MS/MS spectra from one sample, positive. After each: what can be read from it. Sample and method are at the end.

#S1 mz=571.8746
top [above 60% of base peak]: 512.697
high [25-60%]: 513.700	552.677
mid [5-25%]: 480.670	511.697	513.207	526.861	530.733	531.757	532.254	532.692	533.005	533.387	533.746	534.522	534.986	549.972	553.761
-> Reads as inorganic or metal-containing ion. Retention 1118 s.

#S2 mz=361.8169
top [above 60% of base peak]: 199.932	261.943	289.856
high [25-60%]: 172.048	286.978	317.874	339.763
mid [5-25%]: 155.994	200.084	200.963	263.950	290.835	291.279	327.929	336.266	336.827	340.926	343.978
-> Reads as inorganic or metal-containing ion. Retention 1110 s.

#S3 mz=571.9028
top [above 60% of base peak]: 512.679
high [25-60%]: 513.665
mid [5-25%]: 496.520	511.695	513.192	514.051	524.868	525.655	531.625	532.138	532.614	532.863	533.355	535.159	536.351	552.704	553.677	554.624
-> Reads as inorganic or metal-containing ion. Retention 1127 s.

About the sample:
Organism or sample type: Fungi
Acquired on: amaZon X
Preparation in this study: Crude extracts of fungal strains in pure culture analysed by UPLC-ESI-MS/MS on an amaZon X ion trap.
Material: crude extract of pure fungal culture
Method: UPLC-ESI-MS/MS, amaZon X
Setting: root endosphere isolate
Data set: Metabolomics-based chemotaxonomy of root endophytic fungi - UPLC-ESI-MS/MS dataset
